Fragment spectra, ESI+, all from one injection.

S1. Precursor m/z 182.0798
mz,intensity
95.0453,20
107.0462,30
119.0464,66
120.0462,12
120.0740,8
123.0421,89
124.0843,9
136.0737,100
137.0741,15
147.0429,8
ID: Ion C9H12NO3+, likely [M+H]+ of C9H11NO3; structure open. A better scan would help confirm this. Confidence 0.84. Retention time: 0.4 min.
Candidates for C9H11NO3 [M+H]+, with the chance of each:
Tyrosine, NC(Cc1ccc(O)cc1)C(=O)O, p=0.25
o-Tyrosine, NC(Cc1ccccc1O)C(=O)O, p=0.06
3-Hydroxyphenylalanine, NC(Cc1cccc(O)c1)C(=O)O, p=0.03
none of these, p=0.66

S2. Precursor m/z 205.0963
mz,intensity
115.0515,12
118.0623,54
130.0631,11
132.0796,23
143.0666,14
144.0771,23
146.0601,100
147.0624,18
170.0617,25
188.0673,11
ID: Ion formula C11H13N2O2+; adduct and structure open. A better scan would help confirm this. Retention time: 0.7 min.

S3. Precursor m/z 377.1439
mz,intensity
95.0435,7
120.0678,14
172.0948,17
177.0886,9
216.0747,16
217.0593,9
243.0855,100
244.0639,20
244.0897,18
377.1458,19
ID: Peaks explained: 217.0593 C11H9N2O3+, 216.0747 C11H10N3O2+, 172.0948 C8H14NO3+. Likely Riboflavin, Cc1cc2nc3c(=O)[nH]c(=O)nc-3n(CC(O)C(O)C(O)CO)c2cc1C (C17H20N4O6, [M+H]+). Class: Pteridines and derivatives. Confidence 0.80. Retention time: 2.7 min.
Candidates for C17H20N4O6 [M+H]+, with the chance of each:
Riboflavin, Cc1cc2nc3c(=O)[nH]c(=O)nc-3n(CC(O)C(O)C(O)CO)c2cc1C, p=0.80
Cc1cc2nc3[nH]c(=O)n(CC(O)C(O)C(O)CO)c(=O)c3nc2cc1C, p=0.05
Cc1cc2nc(-c3nnco3)c(=O)n(CC(O)C(O)C(O)CO)c2cc1C, p=0.04
none of these, p=0.11

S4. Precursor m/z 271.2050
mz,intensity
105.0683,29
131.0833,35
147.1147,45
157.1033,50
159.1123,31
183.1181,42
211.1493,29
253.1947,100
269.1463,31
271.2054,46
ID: Assigned ions: 253.1947 C19H25+, 147.1147 C11H15+, 131.0833 C10H11+, 105.0683 C8H9+. Ion formula probably C19H27O+. Retention time: 3.2 min.

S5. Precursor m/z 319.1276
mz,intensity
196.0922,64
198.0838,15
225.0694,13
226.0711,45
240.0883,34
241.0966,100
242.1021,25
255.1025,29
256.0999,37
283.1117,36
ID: Ion formula probably C16H19N2O5+. This ion alone may not settle the call. Retention time: 3.3 min.

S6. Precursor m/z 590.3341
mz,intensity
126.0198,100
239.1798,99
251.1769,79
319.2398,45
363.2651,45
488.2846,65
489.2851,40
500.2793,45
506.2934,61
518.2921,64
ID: Fragment formulas: 518.2921 C29H44NO5S+, 506.2934 C28H44NO5S+, 363.2651 C26H35O+, 251.1769 C19H23+, 126.0198 C2H8NO3S+. Ion C29H52NO9S+, likely [M+H]+ of C29H51NO9S; structure open. Confidence 0.73. Retention time: 3.4 min.

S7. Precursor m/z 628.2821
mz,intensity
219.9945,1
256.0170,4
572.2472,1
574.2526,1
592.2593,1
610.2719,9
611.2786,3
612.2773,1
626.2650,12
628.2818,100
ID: Candidate ion formulas, none certain: C33H40F2N3O7+, score 0.80; C32H42N3O10+, score 0.16. Top candidate: [M+H]+ of C33H39F2N3O7. Assuming C33H40F2N3O7+: peaks explained: 610.2719 C33H38F2N3O6+, 592.2593 C33H36F2N3O5+. Neutral losses: H2O to 610.2719, 2 H2O to 592.2593. Retention time: 3.7 min.

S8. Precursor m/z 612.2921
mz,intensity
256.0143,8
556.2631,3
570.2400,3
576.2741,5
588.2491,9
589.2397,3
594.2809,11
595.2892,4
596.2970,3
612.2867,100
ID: Likely CC(CCC(O)C(C)C(=O)NCCS(=O)(=O)O)C1CCC2C3C(O)CC4CC(O)CCC4(C)C3CC(O)C12C or a close isomer (C29H51NO8S, [M+K]+). This ion alone may not settle the call. Confidence 0.81. Retention time: 3.7 min.

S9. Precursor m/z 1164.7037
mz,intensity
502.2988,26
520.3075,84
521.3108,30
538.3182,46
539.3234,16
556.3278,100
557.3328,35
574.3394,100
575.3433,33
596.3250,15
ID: Ion formula probably C58H106N3O16S2+. This ion alone may not settle the call. Some main peaks are unassigned, so the spectrum may be mixed. Retention time: 4.0 min.

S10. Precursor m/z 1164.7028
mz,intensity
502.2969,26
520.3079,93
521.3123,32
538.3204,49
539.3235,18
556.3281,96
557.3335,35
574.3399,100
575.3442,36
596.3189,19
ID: Ion formula probably C58H106N3O16S2+. This ion alone may not settle the call. Some main peaks are unassigned, so the spectrum may be mixed. Retention time: 4.0 min.

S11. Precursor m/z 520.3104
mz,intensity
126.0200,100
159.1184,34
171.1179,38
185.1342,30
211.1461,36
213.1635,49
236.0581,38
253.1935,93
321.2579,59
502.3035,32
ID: Ion formula probably C29H46NO5S+. This ion alone may not settle the call. Confidence 0.57. Retention time: 4.0 min.

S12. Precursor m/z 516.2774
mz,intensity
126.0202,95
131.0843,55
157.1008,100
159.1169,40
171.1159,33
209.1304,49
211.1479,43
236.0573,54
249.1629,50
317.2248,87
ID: Candidate ion formulas, none certain: C29H42NO5S+, score 0.20. By mass alone: 157.1008 C12H13+. Retention time: 4.2 min.

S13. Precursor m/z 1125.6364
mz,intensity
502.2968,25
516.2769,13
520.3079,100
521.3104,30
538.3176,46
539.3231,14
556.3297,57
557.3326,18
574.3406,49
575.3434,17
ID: Ion formula probably C52H100N2NaO18P2+. This ion alone may not settle the call. Some main peaks are unassigned, so the spectrum may be mixed. Retention time: 4.2 min.

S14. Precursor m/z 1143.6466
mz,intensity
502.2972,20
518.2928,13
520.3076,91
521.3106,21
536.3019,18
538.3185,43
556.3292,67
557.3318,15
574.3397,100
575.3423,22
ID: Ion formula probably C58H99N2O16S2+. This ion alone may not settle the call. Some main peaks are unassigned, so the spectrum may be mixed. Retention time: 4.3 min.

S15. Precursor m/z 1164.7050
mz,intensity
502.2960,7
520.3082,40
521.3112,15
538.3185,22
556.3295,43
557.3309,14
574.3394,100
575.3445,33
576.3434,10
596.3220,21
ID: Ion formula probably C58H106N3O16S2+. This ion alone may not settle the call. Some main peaks are unassigned, so the spectrum may be mixed. Retention time: 4.3 min.

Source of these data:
Source given for the study: animalia
MS platform: maXis
Preparation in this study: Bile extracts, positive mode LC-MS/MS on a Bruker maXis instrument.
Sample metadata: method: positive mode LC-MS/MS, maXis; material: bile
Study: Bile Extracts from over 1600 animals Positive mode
